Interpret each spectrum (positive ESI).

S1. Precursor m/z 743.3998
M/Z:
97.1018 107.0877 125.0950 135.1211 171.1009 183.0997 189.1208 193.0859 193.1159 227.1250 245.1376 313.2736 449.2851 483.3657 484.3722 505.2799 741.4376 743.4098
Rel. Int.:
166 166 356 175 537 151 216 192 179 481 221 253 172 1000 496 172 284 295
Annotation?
Likely the lipid PI 25:1;O2 (C34H63O15P, [M+H]+). Observed at 6.0 min.

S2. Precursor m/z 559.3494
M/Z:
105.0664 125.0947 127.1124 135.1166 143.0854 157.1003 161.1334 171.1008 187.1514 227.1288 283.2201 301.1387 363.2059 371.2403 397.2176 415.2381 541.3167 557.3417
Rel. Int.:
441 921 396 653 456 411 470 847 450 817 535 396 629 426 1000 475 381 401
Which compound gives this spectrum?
The ion is C29H51O10+. This scan alone may not settle the call. Some main peaks are unassigned, so the spectrum may be mixed. Observed at 6.0 min.

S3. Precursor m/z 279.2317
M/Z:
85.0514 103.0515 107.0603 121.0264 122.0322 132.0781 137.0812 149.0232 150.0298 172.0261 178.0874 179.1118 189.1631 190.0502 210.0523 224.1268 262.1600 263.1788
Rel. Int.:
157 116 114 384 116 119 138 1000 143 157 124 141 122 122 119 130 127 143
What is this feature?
Ion formula probably C18H31O2+. Some main peaks are unassigned, so the spectrum may be mixed. Observed at 6.1 min.

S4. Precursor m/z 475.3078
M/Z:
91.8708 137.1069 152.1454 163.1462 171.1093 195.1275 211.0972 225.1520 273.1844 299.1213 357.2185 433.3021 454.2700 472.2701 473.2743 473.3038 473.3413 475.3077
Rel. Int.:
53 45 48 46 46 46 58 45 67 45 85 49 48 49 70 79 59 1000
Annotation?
Ion formula probably C28H43O6+. This scan alone may not settle the call. Observed at 6.1 min.

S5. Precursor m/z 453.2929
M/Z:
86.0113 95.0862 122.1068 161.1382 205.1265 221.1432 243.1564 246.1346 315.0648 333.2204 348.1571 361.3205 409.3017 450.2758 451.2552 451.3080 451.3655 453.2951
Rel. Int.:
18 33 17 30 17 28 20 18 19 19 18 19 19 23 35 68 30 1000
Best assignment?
Mass differences fit CO2 to 409.3017. Fragments with one fitting formula: 95.0862 C7H11+. No formula scored well. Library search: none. Observed at 6.2 min.

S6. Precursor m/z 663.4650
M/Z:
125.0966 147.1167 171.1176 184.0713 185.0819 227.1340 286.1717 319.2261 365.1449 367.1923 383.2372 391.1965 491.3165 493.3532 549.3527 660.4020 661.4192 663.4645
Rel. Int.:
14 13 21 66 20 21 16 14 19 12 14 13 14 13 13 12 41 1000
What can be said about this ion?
Fragments with one fitting formula: 171.1176 C13H15+, 147.1167 C11H15+, 125.0966 C8H13O+. No formula scored well. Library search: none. Observed at 6.2 min.

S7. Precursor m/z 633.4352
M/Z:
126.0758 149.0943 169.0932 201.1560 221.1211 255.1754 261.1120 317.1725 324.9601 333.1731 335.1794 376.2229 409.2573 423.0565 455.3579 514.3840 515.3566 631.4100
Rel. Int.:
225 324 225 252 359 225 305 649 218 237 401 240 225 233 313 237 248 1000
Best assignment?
No formula scored well. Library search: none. Observed at 6.5 min.

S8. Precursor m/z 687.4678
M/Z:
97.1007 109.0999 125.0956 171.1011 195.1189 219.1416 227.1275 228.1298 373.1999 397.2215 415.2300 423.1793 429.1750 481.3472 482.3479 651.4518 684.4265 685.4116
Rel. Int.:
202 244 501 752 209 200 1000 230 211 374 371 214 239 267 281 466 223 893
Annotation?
Ion formula probably C37H67O11+. Observed at 6.5 min.

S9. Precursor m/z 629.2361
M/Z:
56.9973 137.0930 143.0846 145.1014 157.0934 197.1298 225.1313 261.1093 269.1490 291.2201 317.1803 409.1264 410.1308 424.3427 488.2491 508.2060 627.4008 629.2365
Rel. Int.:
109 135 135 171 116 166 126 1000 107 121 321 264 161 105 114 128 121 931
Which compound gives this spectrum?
Fragments with one fitting formula: 145.1014 C11H13+, 56.9973 C2HO2+. No formula scored well. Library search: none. Observed at 6.5 min.

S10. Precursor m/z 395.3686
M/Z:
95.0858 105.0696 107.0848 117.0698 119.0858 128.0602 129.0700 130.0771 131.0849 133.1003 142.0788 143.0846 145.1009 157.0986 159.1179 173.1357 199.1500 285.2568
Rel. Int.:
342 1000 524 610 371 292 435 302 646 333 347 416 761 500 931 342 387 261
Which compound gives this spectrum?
Likely formula C29H50O2 ([M+H-2H2O]+, ion C29H47+). Likely class: Steroids and steroid derivatives. Observed at 6.6 min.
Peaks:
95.0858 C7H11+
105.0696 C8H9+
107.0848 C8H11+
117.0698 C9H9+
119.0858 C9H11+
129.0700 C10H9+
130.0771 C10H10+•
131.0849 C10H11+
133.1003 C10H13+
143.0846 C11H11+
145.1009 C11H13+
285.2568 C21H33+

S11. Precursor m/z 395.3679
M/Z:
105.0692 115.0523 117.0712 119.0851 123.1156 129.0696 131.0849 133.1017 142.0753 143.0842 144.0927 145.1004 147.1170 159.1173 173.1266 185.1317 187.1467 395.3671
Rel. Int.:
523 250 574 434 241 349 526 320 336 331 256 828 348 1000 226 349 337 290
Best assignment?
Likely formula C29H50O2 ([M+H-2H2O]+, ion C29H47+). This scan alone may not settle the call. Observed at 6.7 min.
Peaks:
105.0692 C8H9+
119.0851 C9H11+
129.0696 C10H9+
131.0849 C10H11+
133.1017 C10H13+
144.0927 C11H12+•
145.1004 C11H13+
147.1170 C11H15+
159.1173 C12H15+
185.1317 C14H17+
395.3671 C29H47+ precursor
Structure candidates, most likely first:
Ikshusterol, CCC(CCC(C)C1CCC2C3C(O)C=C4CC(O)CCC4(C)C3CCC12C)C(C)C as [M+H-2H2O]+ 0.12
CCC(C=CC(C)C1CCC2C3CC=C4C=CCCC4(C)C3CCC12C)C(C)C as [M+H]+ 0.10
CCC(C=CC(C)C1CCC2C3C=CC45CC4CCC5(C)C3CCC12C)C(C)C as [M+H]+ 0.04
something else 0.74

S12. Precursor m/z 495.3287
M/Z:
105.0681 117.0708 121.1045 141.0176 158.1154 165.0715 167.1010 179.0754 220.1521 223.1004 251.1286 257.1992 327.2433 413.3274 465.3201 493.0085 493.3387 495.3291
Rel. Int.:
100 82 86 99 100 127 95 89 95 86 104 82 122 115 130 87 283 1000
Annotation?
Mass differences fit CH2O to 465.3201. Fragments with one fitting formula: 117.0708 C9H9+. No formula scored well. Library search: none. Observed at 6.9 min.

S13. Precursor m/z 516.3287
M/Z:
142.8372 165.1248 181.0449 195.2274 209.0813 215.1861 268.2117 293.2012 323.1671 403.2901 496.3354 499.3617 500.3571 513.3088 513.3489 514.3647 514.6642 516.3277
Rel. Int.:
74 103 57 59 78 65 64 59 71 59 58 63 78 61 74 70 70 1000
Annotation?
Ion formula probably C28H47NNaO6+. This scan alone may not settle the call. Observed at 7.0 min.

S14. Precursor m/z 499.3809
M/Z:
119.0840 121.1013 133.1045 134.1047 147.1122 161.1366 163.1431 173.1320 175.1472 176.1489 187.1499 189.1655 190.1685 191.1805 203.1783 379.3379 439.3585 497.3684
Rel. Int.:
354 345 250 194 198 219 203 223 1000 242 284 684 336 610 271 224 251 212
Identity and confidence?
Ion formula probably C32H51O4+. Observed at 7.1 min.

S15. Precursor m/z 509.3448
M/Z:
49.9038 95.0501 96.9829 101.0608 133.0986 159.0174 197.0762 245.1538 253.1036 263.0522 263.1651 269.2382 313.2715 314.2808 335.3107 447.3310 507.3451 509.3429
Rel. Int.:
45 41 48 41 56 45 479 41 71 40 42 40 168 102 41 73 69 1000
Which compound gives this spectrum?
Fragments with one fitting formula: 95.0501 C6H7O+. No formula scored well. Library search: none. Observed at 7.1 min.

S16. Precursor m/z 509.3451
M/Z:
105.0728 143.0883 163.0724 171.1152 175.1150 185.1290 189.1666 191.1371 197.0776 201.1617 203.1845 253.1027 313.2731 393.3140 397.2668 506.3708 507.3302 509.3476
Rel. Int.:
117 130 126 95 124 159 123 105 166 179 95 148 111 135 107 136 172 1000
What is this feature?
Ion formula probably C27H50NaO7+. Observed at 7.1 min.

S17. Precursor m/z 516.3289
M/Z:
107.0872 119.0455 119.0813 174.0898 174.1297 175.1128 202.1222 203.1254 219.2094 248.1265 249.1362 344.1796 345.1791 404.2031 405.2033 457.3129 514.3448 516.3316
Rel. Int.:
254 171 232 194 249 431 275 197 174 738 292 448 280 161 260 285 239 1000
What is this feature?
Ion formula probably C28H47NNaO6+. This scan alone may not settle the call. Observed at 7.1 min.

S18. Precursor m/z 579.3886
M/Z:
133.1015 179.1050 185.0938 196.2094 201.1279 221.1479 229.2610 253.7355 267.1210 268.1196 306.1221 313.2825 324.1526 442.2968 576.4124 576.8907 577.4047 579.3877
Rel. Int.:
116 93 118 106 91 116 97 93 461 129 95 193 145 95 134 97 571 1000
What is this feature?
Fragments with one fitting formula: 133.1015 C10H13+. No formula scored well. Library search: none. Observed at 7.2 min.

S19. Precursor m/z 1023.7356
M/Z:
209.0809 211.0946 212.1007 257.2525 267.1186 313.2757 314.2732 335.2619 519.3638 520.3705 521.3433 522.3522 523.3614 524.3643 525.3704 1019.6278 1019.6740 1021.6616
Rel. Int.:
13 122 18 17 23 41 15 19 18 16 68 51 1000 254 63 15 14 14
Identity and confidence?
Ion formula probably C56H104NaO14+. Some main peaks are unassigned, so the spectrum may be mixed. Observed at 7.2 min.

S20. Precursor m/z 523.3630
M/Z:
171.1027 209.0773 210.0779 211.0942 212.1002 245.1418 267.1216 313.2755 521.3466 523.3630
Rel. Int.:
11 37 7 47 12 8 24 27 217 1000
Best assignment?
Ion formula probably C28H52NaO7+. Observed at 7.3 min.

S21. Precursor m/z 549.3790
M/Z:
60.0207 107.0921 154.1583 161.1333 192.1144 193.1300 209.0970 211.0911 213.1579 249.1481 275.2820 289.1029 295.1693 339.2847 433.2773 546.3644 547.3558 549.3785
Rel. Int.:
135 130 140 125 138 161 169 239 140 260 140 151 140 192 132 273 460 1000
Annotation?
Fragments with one fitting formula: 161.1333 C12H17+, 154.1583 C10H20N+. No formula scored well. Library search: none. Observed at 7.3 min.

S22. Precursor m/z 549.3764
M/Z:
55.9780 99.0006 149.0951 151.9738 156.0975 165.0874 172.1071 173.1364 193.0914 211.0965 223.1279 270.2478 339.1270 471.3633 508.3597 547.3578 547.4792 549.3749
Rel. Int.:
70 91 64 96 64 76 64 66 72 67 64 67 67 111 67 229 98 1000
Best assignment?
No formula scored well. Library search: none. Observed at 7.4 min.

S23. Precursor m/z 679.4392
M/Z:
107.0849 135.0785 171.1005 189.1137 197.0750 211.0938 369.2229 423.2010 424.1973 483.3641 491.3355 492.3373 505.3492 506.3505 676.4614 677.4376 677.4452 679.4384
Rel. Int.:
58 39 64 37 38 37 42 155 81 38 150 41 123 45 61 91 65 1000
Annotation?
Fragments with one fitting formula: 107.0849 C8H11+. No formula scored well. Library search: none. Observed at 7.5 min.

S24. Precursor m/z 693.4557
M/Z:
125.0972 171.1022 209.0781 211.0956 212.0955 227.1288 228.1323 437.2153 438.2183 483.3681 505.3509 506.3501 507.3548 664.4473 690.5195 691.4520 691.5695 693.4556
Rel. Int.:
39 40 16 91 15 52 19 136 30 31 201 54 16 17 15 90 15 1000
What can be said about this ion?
Ion formula probably C37H66NaO10+. Observed at 7.6 min.
Peaks:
171.1022 C9H15O3+
209.0781 C9H14NaO4+
211.0956 C11H15O4+
227.1288 C12H19O4+
437.2153 C21H34NaO8+
693.4556 C37H66NaO10+ precursor

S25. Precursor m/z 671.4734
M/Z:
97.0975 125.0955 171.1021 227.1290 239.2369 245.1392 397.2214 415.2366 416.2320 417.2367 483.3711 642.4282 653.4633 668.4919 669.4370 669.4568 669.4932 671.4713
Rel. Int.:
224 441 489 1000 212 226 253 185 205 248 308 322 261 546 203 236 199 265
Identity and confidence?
The ion is C37H67O10+. This scan alone may not settle the call. Observed at 7.7 min.

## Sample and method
Species named by the depositors: Homo sapiens
Mass spectrometer: maXis
Preparation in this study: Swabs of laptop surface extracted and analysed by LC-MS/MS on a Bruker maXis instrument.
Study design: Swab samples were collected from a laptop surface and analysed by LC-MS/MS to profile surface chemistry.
Material: laptop surface swab
Setting: laptop surface
Study: laptop v3
Keywords: Laptop
